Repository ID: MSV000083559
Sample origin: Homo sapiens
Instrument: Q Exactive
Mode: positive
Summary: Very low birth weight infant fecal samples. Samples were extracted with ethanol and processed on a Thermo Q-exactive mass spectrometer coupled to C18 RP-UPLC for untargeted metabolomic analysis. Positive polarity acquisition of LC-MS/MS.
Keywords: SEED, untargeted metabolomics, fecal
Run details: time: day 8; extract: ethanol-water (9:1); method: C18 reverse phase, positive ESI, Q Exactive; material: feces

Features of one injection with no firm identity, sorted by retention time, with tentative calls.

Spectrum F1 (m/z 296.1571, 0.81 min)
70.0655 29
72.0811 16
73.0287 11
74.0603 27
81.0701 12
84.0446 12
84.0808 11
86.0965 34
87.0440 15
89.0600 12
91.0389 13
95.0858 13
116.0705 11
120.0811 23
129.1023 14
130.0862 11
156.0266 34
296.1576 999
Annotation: C12H23N3NaO4+; most likely C12H23N3O4 as [M+Na]+. No structure assigned. Another ion of the same compound would help confirm this.
Peaks:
- 296.1576 precursor
- 156.0266 C4H7NNaO4+
- 130.0862 C6H12NO2+
- 129.1023 C6H13N2O+
- 120.0811 C8H10N+
- 116.0705 C5H10NO2+
- 95.0858 C7H11+
- 91.0389 C3H7O3+
- 89.0600 C4H9O2+
- 87.0440 C4H7O2+
- 86.0965 C5H12N+
- 84.0808 C5H10N+
- 84.0446 C4H6NO+
- 81.0701 C6H9+
- 74.0603 C3H8NO+
- 73.0287 C3H5O2+
- 72.0811 C4H10N+
- 70.0655 C4H8N+

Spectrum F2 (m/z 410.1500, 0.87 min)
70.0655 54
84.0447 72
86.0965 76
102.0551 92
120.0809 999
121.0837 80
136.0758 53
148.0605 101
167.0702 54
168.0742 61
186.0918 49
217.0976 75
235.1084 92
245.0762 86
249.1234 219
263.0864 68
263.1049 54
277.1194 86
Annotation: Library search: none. Formula: undetermined. Small ions: 120.0809 C8H10N+, 102.0551 C4H8NO2+, 86.0965 C5H12N+, 84.0447 C4H6NO+, 70.0655 C4H8N+. Commonly read as 120.0809 (phenylalanine immonium), though other structures fit.

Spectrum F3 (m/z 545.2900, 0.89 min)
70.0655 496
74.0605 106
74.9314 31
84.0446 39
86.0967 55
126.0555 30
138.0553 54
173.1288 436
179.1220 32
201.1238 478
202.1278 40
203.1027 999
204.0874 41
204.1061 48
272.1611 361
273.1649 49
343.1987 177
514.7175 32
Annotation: C23H41N6O9+; most likely C23H40N6O9 as [M+H]+. No structure assigned. Likely class: Polypeptides.
Structure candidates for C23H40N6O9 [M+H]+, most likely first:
- CC(NC(=O)C(NC(=O)C(N)C(C)O)C(C)C)C(=O)NC(C)C(=O)N1CCCC1C(=O)NC(CO)C(=O)O, p=0.46
- something else, p=0.54
Peaks:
- 272.1611 C12H22N3O4+
- 201.1238 C9H17N2O3+
- 173.1288 C8H17N2O2+
- 138.0553 C7H8NO2+
- 86.0967 C5H12N+
- 74.0605 C3H8NO+
- 70.0655 C4H8N+

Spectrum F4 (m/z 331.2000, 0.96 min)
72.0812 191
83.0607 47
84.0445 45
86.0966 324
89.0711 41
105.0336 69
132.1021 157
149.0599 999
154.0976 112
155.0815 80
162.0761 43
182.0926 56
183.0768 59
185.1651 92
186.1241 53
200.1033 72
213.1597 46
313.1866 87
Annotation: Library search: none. Tentative formulas, best first: C19H27N2O3+ (score 0.53, explains 82%). If right, neutral C19H26N2O3, [M+H]+. If C19H27N2O3+: assigned ions: 213.1597 C11H21N2O2+, 185.1651 C10H21N2O+, 183.0768 C8H11N2O3+, 155.0815 C7H11N2O2+, 149.0599 C9H9O2+, 132.1021 C6H14NO2+, 105.0336 C7H5O+, 89.0711 C3H9N2O+, 86.0966 C5H12N+, 84.0445 C4H6NO+, 83.0607 C4H7N2+, 72.0812 C4H10N+.

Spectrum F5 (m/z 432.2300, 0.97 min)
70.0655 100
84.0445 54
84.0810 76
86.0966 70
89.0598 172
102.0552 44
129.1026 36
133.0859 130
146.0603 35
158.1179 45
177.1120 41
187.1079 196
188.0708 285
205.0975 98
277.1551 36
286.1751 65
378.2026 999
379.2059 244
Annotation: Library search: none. Formula: undetermined. Small ions: 89.0598 C4H9O2+, 86.0966 C5H12N+, 84.0810 C5H10N+, 84.0445 C4H6NO+, 70.0655 C4H8N+. Commonly read as 89.0598 (polyethylene glycol unit), though other structures fit.

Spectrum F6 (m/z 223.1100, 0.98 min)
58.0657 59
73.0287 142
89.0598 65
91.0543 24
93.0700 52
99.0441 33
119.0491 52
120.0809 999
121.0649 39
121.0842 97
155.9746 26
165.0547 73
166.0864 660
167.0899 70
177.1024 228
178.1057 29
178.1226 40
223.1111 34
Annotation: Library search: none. Formula: undetermined. Small ions: 93.0700 C7H9+, 89.0598 C4H9O2+, 73.0287 C3H5O2+, 58.0657 C3H8N+.

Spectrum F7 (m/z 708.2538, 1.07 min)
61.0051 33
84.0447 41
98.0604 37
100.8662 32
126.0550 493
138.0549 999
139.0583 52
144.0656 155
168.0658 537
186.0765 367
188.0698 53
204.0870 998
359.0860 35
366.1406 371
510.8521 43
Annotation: Tentatively (a-mannosyl)2-b-mannosyl-N-acetylglucosamine, CC(=O)NC1C(O)OC(CO)C(OC2OC(CO)C(O)C(OC3OC(CO)C(O)C(OC4OC(CO)C(O)C(O)C4O)C3O)C2O)C1O or a related isomer (C26H45NO21, [M+H]+). Likely class: Organooxygen compounds.
Peaks:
- 366.1406 C14H24NO10+
- 204.0870 C8H14NO5+
- 188.0698 C11H10NO2+
- 186.0765 C8H12NO4+
- 168.0658 C8H10NO3+
- 144.0656 C6H10NO3+
- 138.0549 C7H8NO2+
- 126.0550 C6H8NO2+
- 84.0447 C4H6NO+

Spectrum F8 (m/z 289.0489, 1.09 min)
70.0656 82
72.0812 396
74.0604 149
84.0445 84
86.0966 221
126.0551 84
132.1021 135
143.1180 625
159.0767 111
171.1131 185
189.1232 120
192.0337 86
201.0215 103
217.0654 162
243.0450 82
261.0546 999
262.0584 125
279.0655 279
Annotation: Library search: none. Tentative formulas, best first: C12H15Cl2N2O2+ (score 0.15, explains 73%). Precursor loses CO to 261.0546. Small ions: 86.0966 C5H12N+, 84.0445 C4H6NO+, 74.0604 C3H8NO+, 72.0812 C4H10N+, 70.0656 C4H8N+. Commonly read as 86.0966 (leucine or isoleucine immonium), though other structures fit.

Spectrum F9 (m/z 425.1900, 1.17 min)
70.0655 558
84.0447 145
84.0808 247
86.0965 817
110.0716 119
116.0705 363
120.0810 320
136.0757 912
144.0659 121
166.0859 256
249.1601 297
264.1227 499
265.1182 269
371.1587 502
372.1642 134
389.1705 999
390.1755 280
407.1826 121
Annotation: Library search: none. Tentative formulas, best first: C20H29N2O8+ (score 0.20, explains 95%). Precursor loses 2 H2O to 389.1705, 3 H2O to 371.1587, C6H8O6 to 249.1601. Small ions: 144.0659 C6H10NO3+, 120.0810 C8H10N+, 116.0705 C5H10NO2+, 86.0965 C5H12N+, 84.0808 C5H10N+, 84.0447 C4H6NO+, 70.0655 C4H8N+. Commonly read as 120.0810 (phenylalanine immonium), 86.0965 (leucine or isoleucine immonium), 84.0808 (lysine or pipecolate immonium), though other structures fit.

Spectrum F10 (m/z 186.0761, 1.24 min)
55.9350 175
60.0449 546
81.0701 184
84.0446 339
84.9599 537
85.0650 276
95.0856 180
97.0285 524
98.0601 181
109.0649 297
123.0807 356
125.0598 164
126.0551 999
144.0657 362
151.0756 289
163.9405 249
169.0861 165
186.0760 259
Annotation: C8H12NO4+; most likely C8H11NO4 as [M+H]+. No structure assigned.
Peaks:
- 186.0760 precursor
- 144.0657 C6H10NO3+ loss of C2H2O
- 126.0551 C6H8NO2+ loss of C2H4O2
- 125.0598 C7H9O2+ loss of CH3NO2
- 109.0649 C7H9O+ loss of CH3NO3
- 98.0601 C5H8NO+ loss of C3H4O3
- 97.0285 C5H5O2+ loss of C3H7NO2
- 95.0856 C7H11+ loss of CHNO4
- 85.0650 C5H9O+
- 84.0446 C4H6NO+
- 81.0701 C6H9+
- 60.0449 C2H6NO+

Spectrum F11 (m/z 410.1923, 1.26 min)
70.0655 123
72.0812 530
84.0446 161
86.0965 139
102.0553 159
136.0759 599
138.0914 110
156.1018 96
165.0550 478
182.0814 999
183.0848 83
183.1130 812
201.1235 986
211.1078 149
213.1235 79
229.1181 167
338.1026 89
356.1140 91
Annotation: Likely Glu-Val-Tyr, CC(C)C(NC(=O)C(N)CCC(=O)O)C(=O)NC(Cc1ccc(O)cc1)C(=O)O or a close isomer (C19H27N3O7, [M+H]+). Likely class: Polypeptides.
Structure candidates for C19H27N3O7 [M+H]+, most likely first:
- Glu-Val-Tyr, CC(C)C(NC(=O)C(N)CCC(=O)O)C(=O)NC(Cc1ccc(O)cc1)C(=O)O, p=0.72
- something else, p=0.28
Peaks:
- 229.1181 C10H17N2O4+
- 213.1235 C10H17N2O3+
- 211.1078 C10H15N2O3+
- 201.1235 C9H17N2O3+
- 183.1130 C9H15N2O2+
- 182.0814 C9H12NO3+
- 165.0550 C9H9O3+
- 156.1018 C8H14NO2+
- 138.0914 C8H12NO+
- 136.0759 C8H10NO+
- 102.0553 C4H8NO2+
- 86.0965 C5H12N+
- 84.0446 C4H6NO+
- 72.0812 C4H10N+
- 70.0655 C4H8N+

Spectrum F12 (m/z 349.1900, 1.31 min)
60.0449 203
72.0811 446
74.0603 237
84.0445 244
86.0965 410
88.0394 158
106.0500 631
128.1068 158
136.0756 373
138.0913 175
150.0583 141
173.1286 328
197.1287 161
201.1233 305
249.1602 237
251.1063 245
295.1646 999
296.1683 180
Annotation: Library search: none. Formula: undetermined. Small ions: 106.0500 C3H8NO3+, 88.0394 C3H6NO2+, 86.0965 C5H12N+, 84.0445 C4H6NO+, 74.0603 C3H8NO+, 72.0811 C4H10N+, 60.0449 C2H6NO+. Commonly read as 86.0965 (leucine or isoleucine immonium), 84.0445 (glutamate or glutamine fragment), though other structures fit.

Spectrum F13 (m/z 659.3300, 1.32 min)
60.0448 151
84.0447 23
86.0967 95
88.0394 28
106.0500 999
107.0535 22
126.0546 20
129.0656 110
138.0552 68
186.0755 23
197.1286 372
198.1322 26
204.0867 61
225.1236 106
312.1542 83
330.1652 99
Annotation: Ion formula probably C28H47N6O12+.
Structure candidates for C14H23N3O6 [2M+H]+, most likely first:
- CC(C)CC(NC(=O)C1CCC(=O)N1)C(=O)NC(CO)C(=O)O (in silico), p=0.20
- something else, p=0.80
Peaks:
- 330.1652 C14H24N3O6+
- 225.1236 C11H17N2O3+
- 197.1286 C10H17N2O2+
- 138.0552 C7H8NO2+
- 129.0656 C5H9N2O2+
- 106.0500 C3H8NO3+
- 86.0967 C5H12N+
- 60.0448 C2H6NO+

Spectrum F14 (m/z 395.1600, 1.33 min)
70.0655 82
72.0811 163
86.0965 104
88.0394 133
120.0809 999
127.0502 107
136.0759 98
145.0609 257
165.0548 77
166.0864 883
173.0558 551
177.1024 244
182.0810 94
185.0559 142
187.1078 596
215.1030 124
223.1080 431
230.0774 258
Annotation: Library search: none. Tentative formulas, best first: C22H23N2O5+ (score 0.40, explains 92%). Small ions: 127.0502 C5H7N2O2+, 120.0809 C8H10N+, 88.0394 C3H6NO2+, 86.0965 C5H12N+, 72.0811 C4H10N+, 70.0655 C4H8N+. Commonly read as 120.0809 (phenylalanine immonium), though other structures fit.

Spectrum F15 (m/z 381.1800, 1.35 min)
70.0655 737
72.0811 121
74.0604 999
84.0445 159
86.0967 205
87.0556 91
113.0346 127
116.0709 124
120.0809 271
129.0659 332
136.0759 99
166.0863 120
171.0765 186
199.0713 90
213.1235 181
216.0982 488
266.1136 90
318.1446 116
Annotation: Tentatively Thr-Asn-Phe, CC(O)C(N)C(=O)NC(CC(N)=O)C(=O)NC(Cc1ccccc1)C(=O)O or a related isomer (C17H24N4O6, [M+H]+). Likely class: Polypeptides.
Structure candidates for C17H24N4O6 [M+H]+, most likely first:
- Thr-Asn-Phe, CC(O)C(N)C(=O)NC(CC(N)=O)C(=O)NC(Cc1ccccc1)C(=O)O, p=0.64
- something else, p=0.36
Peaks:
- 318.1446 C16H20N3O4+ loss of CH5NO2
- 266.1136 C12H16N3O4+
- 216.0982 C8H14N3O4+
- 213.1235 C10H17N2O3+
- 199.0713 C8H11N2O4+
- 171.0765 C7H11N2O3+
- 166.0863 C9H12NO2+
- 136.0759 C8H10NO+
- 129.0659 C5H9N2O2+
- 120.0809 C8H10N+
- 116.0709 C5H10NO2+
- 113.0346 C4H5N2O2+
- 87.0556 C3H7N2O+
- 86.0967 C5H12N+
- 84.0445 C4H6NO+
- 74.0604 C3H8NO+
- 72.0811 C4H10N+
- 70.0655 C4H8N+

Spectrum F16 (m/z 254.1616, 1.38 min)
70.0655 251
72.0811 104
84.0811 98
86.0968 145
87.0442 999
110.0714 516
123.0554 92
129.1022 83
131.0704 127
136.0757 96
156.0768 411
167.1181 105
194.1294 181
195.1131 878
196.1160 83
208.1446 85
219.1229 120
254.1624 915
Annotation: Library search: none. Formula: undetermined. Small ions: 86.0968 C5H12N+, 84.0811 C5H10N+, 72.0811 C4H10N+, 70.0655 C4H8N+. Commonly read as 70.0655 (proline immonium), though other structures fit.

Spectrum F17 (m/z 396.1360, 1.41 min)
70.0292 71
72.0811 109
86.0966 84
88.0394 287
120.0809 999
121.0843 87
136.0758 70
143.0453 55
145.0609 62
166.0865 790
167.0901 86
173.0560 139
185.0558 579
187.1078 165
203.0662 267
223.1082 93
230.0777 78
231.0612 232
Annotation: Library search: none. Formula: undetermined. Small ions: 120.0809 C8H10N+, 88.0394 C3H6NO2+, 86.0966 C5H12N+, 72.0811 C4H10N+, 70.0292 C3H4NO+. Commonly read as 120.0809 (phenylalanine immonium), though other structures fit.

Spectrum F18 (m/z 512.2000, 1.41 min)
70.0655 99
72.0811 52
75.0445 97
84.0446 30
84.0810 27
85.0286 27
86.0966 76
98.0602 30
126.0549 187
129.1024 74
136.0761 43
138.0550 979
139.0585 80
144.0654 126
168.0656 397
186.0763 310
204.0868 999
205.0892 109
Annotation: Tentatively globo-H, CC(=O)NC1C(O)OC(CO)C(O)C1OC1OC(CO)C(O)C(O)C1OC1OC(C)C(O)C(O)C1O or a related isomer (C20H35NO15, [M+H-H2O]+). Likely class: Organooxygen compounds.
Structure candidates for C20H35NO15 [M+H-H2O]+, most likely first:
- globo-H, CC(=O)NC1C(O)OC(CO)C(O)C1OC1OC(CO)C(O)C(O)C1OC1OC(C)C(O)C(O)C1O, p=0.16
- Glycan Le-X Trisaccharide, CC(=O)NC1C(O)OC(CO)C(OC2OC(CO)C(O)C(O)C2O)C1OC1OC(C)C(O)C(O)C1O, p=0.08
- Glycan Le-A Trisaccharide, CC(=O)NC1C(O)OC(CO)C(OC2OC(C)C(O)C(O)C2O)C1OC1OC(CO)C(O)C(O)C1O, p=0.06
- something else, p=0.70
Peaks:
- 204.0868 C8H14NO5+
- 186.0763 C8H12NO4+
- 168.0656 C8H10NO3+
- 144.0654 C6H10NO3+
- 138.0550 C7H8NO2+
- 136.0761 C8H10NO+
- 126.0549 C6H8NO2+
- 86.0966 C5H12N+
- 75.0445 C3H7O2+
- 72.0811 C4H10N+
- 70.0655 C4H8N+

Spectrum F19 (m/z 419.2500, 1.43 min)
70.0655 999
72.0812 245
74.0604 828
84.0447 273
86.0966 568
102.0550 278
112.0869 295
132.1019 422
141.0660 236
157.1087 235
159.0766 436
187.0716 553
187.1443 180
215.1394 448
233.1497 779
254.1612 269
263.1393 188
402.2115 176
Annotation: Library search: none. Tentative formulas, best first: C18H35N4O7+ (score 0.08, explains 93%). Small ions: 102.0550 C4H8NO2+, 86.0966 C5H12N+, 84.0447 C4H6NO+, 74.0604 C3H8NO+, 72.0812 C4H10N+, 70.0655 C4H8N+. Commonly read as 86.0966 (leucine or isoleucine immonium), 84.0447 (glutamate or glutamine fragment), 70.0655 (proline immonium), though other structures fit.

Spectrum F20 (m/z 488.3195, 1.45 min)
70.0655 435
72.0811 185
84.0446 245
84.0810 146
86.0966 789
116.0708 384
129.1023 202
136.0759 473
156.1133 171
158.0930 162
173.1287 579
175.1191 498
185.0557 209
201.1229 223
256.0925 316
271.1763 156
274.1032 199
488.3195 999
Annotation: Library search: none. Formula: undetermined. Small ions: 116.0708 C5H10NO2+, 86.0966 C5H12N+, 84.0810 C5H10N+, 84.0446 C4H6NO+, 72.0811 C4H10N+, 70.0655 C4H8N+. Commonly read as 86.0966 (leucine or isoleucine immonium), 84.0810 (lysine or pipecolate immonium), 84.0446 (glutamate or glutamine fragment), though other structures fit.

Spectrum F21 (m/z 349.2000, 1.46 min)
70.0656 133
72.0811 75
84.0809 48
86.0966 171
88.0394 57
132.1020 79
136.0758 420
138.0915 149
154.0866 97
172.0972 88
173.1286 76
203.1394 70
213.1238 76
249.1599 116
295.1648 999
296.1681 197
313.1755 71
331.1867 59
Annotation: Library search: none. Formula: undetermined. Small ions: 88.0394 C3H6NO2+, 86.0966 C5H12N+, 72.0811 C4H10N+, 70.0656 C4H8N+. Commonly read as 86.0966 (leucine or isoleucine immonium), though other structures fit.

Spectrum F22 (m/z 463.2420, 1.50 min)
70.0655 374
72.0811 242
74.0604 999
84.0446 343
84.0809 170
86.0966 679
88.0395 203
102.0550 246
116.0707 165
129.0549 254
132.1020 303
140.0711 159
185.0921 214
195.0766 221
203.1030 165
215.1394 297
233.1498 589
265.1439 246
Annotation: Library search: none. Formula: undetermined. Small ions: 140.0711 C7H10NO2+, 116.0707 C5H10NO2+, 102.0550 C4H8NO2+, 88.0395 C3H6NO2+, 86.0966 C5H12N+, 84.0809 C5H10N+, 84.0446 C4H6NO+, 74.0604 C3H8NO+, 72.0811 C4H10N+, 70.0655 C4H8N+. Commonly read as 86.0966 (leucine or isoleucine immonium), 84.0809 (lysine or pipecolate immonium), 84.0446 (glutamate or glutamine fragment), though other structures fit.

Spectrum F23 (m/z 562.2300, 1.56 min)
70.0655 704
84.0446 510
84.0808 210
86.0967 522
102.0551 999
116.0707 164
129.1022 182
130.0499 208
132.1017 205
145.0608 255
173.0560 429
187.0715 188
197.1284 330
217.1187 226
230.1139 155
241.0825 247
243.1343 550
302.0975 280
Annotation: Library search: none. Formula: undetermined. Small ions: 130.0499 C5H8NO3+, 116.0707 C5H10NO2+, 102.0551 C4H8NO2+, 86.0967 C5H12N+, 84.0808 C5H10N+, 84.0446 C4H6NO+, 70.0655 C4H8N+. Commonly read as 86.0967 (leucine or isoleucine immonium), 84.0808 (lysine or pipecolate immonium), 84.0446 (glutamate or glutamine fragment), though other structures fit.

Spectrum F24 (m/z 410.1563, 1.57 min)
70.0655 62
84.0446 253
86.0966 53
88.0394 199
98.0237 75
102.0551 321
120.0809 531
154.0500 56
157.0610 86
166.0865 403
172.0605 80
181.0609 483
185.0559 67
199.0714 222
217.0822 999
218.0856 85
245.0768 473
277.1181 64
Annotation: Tentatively Asp-Glu-Phe, NC(CC(=O)O)C(=O)NC(CCC(=O)O)C(=O)NC(Cc1ccccc1)C(=O)O or a related isomer (C18H23N3O8, [M+H]+). Likely class: Polypeptides.
Structure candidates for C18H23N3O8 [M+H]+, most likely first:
- Asp-Glu-Phe, NC(CC(=O)O)C(=O)NC(CCC(=O)O)C(=O)NC(Cc1ccccc1)C(=O)O, p=0.63
- something else, p=0.37
Peaks:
- 277.1181 C14H17N2O4+
- 245.0768 C9H13N2O6+
- 217.0822 C8H13N2O5+
- 199.0714 C8H11N2O4+
- 185.0559 C7H9N2O4+
- 181.0609 C8H9N2O3+
- 172.0605 C7H10NO4+
- 166.0865 C9H12NO2+
- 157.0610 C6H9N2O3+
- 154.0500 C7H8NO3+
- 120.0809 C8H10N+
- 102.0551 C4H8NO2+
- 98.0237 C4H4NO2+
- 88.0394 C3H6NO2+
- 86.0966 C5H12N+
- 84.0446 C4H6NO+
- 70.0655 C4H8N+

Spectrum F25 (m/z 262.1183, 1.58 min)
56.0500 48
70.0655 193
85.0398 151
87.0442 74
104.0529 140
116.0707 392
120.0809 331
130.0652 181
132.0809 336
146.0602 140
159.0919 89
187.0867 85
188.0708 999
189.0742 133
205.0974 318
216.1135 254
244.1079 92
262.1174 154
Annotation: Tentatively Glycyl-tryptophan, NCC(=O)NC(Cc1c[nH]c2ccccc12)C(=O)O or a related isomer (C13H15N3O3, [M+H]+). Likely class: Carboxylic acids and derivatives.
Structure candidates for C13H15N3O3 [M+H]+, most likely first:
- Glycyl-tryptophan, NCC(=O)NC(Cc1c[nH]c2ccccc12)C(=O)O, p=0.70
- something else, p=0.30
Peaks:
- 262.1174 precursor
- 244.1079 C13H14N3O2+ loss of H2O
- 216.1135 C12H14N3O+ loss of CH2O2
- 205.0974 C11H13N2O2+ loss of C2H3NO
- 188.0708 C11H10NO2+ loss of C2H6N2O
- 187.0867 C11H11N2O+ loss of C2H5NO2
- 159.0919 C10H11N2+
- 146.0602 C9H8NO+
- 132.0809 C9H10N+
- 130.0652 C9H8N+
- 120.0809 C8H10N+
- 116.0707 C5H10NO2+
- 87.0442 C4H7O2+
- 85.0398 C3H5N2O+
- 70.0655 C4H8N+
- 56.0500 C3H6N+
